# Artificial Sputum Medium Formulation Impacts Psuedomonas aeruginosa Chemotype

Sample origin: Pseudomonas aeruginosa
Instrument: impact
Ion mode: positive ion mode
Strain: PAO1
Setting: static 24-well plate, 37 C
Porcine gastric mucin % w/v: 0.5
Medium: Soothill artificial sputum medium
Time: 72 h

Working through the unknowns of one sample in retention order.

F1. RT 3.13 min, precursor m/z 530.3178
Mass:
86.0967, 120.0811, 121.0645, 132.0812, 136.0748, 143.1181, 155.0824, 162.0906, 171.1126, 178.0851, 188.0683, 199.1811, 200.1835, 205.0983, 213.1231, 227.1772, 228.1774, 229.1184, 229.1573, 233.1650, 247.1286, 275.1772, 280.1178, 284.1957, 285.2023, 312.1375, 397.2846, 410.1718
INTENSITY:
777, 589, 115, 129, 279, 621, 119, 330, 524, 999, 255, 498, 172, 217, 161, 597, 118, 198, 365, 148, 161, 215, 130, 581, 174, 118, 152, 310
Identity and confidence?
By mass alone: 143.1181 C7H15N2O+, 132.0812 C9H10N+, 120.0811 C8H10N+, 86.0967 C5H12N+.

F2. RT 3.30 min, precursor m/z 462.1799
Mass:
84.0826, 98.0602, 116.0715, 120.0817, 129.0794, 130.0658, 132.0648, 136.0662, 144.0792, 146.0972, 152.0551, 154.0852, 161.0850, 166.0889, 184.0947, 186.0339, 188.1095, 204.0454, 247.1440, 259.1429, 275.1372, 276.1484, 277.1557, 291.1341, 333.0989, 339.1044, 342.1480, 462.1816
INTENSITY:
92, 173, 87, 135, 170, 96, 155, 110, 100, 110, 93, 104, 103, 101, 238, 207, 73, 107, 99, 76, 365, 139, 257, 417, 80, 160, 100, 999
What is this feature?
By mass alone: 132.0648 C5H10NO3+, 98.0602 C5H8NO+.

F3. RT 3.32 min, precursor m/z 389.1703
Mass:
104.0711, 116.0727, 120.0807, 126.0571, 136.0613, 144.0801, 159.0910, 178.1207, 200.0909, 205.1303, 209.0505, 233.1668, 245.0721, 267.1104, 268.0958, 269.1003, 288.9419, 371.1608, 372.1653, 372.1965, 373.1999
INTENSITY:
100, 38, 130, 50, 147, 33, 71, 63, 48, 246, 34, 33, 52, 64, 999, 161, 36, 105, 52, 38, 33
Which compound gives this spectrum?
[M+H]+ of C20H24N2O6; best candidate, uncertain: O=C(NC(CO)(CO)CO)c1cc2cc3c4c(c2oc1=O)CCCN4CCC3. Confidence 0.58.
Peak assignments: 371.1608 = C20H23N2O5+ loss of H2O; 268.0958 = C16H14NO3+ loss of C4H11NO3; 200.0909 = C9H14NO4+ loss of C11H11NO2; 159.0910 = C10H11N2+; 120.0807 = C8H10N+; 104.0711 = C4H10NO2+
Ranked candidates for C20H24N2O6 [M+H]+: O=C(NC(CO)(CO)CO)c1cc2cc3c4c(c2oc1=O)CCCN4CCC3 0.58; something else 0.42

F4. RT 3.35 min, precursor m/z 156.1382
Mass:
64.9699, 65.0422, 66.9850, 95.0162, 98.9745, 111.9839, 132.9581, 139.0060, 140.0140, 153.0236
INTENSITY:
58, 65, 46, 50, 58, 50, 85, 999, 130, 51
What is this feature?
Tentative composition C9H18NO+. Much of the strong signal is not assigned to this ion.

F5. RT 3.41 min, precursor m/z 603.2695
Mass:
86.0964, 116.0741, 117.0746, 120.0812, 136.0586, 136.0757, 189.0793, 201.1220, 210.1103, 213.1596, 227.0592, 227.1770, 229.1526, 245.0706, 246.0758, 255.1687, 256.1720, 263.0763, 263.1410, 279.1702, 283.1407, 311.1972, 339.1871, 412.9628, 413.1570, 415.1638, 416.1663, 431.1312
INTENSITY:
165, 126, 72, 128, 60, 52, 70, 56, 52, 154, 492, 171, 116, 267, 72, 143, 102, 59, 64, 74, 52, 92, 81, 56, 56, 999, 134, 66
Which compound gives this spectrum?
By mass alone: 136.0757 C8H10NO+, 120.0812 C8H10N+, 86.0964 C5H12N+.

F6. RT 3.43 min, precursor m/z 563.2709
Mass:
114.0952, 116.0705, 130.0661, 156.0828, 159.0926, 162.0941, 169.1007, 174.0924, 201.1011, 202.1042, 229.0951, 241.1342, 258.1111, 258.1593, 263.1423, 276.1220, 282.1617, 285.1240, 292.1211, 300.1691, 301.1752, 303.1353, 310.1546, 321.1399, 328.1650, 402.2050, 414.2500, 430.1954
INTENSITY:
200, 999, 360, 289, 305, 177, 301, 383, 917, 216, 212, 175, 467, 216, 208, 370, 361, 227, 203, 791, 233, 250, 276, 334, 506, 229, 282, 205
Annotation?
By mass alone: 169.1007 C13H13+, 116.0705 C5H10NO2+.

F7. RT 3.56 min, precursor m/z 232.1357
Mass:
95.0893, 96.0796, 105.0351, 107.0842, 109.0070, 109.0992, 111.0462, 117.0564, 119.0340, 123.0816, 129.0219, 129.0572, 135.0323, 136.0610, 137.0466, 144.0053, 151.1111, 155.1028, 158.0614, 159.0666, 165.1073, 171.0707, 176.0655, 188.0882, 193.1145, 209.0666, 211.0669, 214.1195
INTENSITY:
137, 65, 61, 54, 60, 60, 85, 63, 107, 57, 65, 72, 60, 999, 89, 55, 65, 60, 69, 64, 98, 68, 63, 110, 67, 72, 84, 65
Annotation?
By mass alone: 96.0796 C6H10N+.

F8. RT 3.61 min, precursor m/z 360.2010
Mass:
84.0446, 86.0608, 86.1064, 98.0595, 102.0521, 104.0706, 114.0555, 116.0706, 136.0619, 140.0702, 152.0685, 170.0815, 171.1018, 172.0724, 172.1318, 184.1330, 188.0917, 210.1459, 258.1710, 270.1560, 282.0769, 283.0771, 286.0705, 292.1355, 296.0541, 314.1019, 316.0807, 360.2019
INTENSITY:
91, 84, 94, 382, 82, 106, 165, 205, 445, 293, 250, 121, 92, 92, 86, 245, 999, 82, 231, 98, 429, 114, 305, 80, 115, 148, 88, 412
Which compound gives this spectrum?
By mass alone: 171.1018 C9H15O3+, 170.0815 C8H12NO3+, 116.0706 C5H10NO2+, 114.0555 C5H8NO2+, 104.0706 C4H10NO2+, 86.0608 C4H8NO+, 84.0446 C4H6NO+.

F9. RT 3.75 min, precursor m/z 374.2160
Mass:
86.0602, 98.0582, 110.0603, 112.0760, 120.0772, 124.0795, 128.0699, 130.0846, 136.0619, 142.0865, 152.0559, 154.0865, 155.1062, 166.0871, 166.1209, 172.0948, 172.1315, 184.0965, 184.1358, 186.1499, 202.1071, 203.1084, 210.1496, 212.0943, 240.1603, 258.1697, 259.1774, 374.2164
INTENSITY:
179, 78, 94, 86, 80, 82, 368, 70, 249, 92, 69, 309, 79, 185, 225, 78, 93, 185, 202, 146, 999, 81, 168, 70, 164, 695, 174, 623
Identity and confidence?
By mass alone: 154.0865 C8H12NO2+, 142.0865 C7H12NO2+, 112.0760 C6H10NO+, 110.0603 C6H8NO+, 86.0602 C4H8NO+.

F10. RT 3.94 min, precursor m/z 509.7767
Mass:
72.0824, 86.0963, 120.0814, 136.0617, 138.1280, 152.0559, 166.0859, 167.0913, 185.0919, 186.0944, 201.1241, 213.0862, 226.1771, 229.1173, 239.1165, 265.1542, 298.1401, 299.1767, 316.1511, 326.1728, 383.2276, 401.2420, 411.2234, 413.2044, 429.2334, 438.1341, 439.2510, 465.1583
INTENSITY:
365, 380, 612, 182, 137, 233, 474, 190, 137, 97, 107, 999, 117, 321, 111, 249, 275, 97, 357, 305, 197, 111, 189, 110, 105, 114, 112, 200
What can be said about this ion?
By mass alone: 138.1280 C9H16N+, 120.0814 C8H10N+, 86.0963 C5H12N+.

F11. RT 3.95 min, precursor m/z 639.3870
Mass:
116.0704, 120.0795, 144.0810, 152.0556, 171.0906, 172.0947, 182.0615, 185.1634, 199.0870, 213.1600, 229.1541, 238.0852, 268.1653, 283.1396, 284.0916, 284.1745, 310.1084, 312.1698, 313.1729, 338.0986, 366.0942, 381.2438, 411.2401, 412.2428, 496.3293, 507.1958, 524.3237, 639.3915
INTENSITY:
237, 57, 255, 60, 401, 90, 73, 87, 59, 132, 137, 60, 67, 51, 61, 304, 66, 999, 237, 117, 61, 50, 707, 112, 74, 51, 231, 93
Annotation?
By mass alone: 171.0906 C11H11N2+, 144.0810 C10H10N+, 120.0795 C8H10N+, 116.0704 C5H10NO2+.

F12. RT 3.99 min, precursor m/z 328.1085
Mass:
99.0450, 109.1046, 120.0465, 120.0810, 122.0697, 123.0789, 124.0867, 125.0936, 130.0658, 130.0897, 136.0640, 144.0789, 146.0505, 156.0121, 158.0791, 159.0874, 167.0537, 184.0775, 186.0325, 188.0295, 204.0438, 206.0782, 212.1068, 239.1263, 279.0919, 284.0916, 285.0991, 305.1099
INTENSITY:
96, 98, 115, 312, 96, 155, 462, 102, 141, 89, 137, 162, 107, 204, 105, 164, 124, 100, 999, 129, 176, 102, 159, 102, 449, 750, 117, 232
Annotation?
By mass alone: 120.0810 C8H10N+.

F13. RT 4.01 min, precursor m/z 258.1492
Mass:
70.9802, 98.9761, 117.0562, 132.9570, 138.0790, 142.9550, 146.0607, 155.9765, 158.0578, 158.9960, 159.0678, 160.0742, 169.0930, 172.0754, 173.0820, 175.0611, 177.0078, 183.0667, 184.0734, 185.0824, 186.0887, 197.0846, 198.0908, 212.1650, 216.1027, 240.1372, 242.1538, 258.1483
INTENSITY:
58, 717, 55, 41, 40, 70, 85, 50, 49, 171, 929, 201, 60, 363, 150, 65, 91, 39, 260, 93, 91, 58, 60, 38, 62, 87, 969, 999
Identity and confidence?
Tentative composition C16H20NO2+.

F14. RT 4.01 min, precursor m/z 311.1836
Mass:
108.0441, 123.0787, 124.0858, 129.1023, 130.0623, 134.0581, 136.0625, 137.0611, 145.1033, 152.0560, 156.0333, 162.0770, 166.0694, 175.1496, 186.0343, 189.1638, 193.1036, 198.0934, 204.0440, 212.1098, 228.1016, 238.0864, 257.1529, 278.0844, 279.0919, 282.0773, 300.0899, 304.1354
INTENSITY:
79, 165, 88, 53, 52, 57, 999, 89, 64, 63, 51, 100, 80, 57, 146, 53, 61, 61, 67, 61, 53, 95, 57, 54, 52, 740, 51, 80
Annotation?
By mass alone: 129.1023 C6H13N2O+, 124.0858 C6H10N3+.

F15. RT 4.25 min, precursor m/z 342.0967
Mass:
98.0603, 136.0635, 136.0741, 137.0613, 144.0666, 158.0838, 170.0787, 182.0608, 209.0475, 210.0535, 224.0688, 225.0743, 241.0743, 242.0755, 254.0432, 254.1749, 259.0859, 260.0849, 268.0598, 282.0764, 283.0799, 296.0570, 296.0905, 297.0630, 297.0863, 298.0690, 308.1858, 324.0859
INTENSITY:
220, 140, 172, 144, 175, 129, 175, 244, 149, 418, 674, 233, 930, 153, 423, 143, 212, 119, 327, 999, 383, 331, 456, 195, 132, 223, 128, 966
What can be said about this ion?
Ion C18H16NO6+, likely [M+H]+ of C18H15NO6; structure open. Confidence 0.86.
Peak assignments: 324.0859 = C18H14NO5+ loss of H2O; 298.0690 = C16H12NO5+ loss of C2H4O; 297.0630 = C16H11NO5+•; 296.0905 = C17H14NO4+ loss of CH2O2; 282.0764 = C16H12NO4+ loss of C2H4O2; 268.0598 = C15H10NO4+ loss of C3H6O2; 254.0432 = C14H8NO4+ loss of C4H8O2; 224.0688 = C14H10NO2+ loss of C4H6O4; 210.0535 = C13H8NO2+ loss of C5H8O4; 209.0475 = C13H7NO2+•; 98.0603 = C5H8NO+

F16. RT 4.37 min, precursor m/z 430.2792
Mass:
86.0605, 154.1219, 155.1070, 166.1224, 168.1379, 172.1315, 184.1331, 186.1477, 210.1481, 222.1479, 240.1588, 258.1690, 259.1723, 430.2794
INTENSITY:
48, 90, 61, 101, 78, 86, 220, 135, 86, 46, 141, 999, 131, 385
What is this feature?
Formula candidates: C22H40NO7+ 0.58. Under C22H40NO7+: peaks explained: 258.1690 C13H24NO4+, 240.1588 C13H22NO3+, 222.1479 C13H20NO2+, 210.1481 C12H20NO2+, 186.1477 C10H20NO2+, 184.1331 C10H18NO2+, 168.1379 C10H18NO+, 166.1224 C10H16NO+, 155.1070 C9H15O2+, 154.1219 C9H16NO+.

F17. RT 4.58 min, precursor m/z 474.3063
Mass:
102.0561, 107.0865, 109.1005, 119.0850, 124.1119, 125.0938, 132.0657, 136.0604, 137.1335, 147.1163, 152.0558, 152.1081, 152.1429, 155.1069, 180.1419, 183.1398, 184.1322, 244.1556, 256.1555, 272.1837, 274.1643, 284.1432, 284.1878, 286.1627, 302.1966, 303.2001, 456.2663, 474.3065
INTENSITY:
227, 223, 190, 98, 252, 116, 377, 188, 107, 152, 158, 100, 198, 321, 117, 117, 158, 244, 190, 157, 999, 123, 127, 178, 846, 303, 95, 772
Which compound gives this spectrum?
By mass alone: 155.1069 C9H15O2+, 152.1429 C10H18N+, 147.1163 C11H15+, 132.0657 C5H10NO3+, 124.1119 C8H14N+, 119.0850 C9H11+, 109.1005 C8H13+.

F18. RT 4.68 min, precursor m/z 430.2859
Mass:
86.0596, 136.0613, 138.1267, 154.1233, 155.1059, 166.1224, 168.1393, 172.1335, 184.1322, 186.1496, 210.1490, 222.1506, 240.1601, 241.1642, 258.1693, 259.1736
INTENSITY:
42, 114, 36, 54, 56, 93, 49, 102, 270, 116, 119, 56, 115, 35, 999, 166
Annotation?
By mass alone: 172.1335 C9H18NO2+, 166.1224 C10H16NO+.

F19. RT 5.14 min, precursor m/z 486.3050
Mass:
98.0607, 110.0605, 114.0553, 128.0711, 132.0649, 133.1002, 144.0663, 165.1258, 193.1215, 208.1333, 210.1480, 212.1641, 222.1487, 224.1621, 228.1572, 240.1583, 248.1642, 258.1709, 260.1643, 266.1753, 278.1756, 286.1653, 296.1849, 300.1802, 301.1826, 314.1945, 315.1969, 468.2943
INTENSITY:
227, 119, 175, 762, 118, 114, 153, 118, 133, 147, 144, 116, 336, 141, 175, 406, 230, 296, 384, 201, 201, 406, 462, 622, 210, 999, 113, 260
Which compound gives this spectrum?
Formula candidates: C25H44NO8+ 0.89. The first would be C25H43NO8 as [M+H]+. Under C25H44NO8+: assigned ions: 468.2943 C25H42NO7+, 314.1945 C16H28NO5+, 300.1802 C15H26NO5+, 296.1849 C16H26NO4+, 286.1653 C14H24NO5+, 278.1756 C16H24NO3+, 266.1753 C15H24NO3+, 260.1643 C16H22NO2+, 258.1709 C13H24NO4+, 248.1642 C15H22NO2+, 240.1583 C13H22NO3+, 222.1487 C13H20NO2+, 212.1641 C12H22NO2+, 210.1480 C12H20NO2+, 208.1333 C12H18NO2+, 193.1215 C12H17O2+, 133.1002 C10H13+, 132.0649 C5H10NO3+, 128.0711 C6H10NO2+, 114.0553 C5H8NO2+, 110.0605 C6H8NO+, 98.0607 C5H8NO+. Mass differences fit H2O to 468.2943.
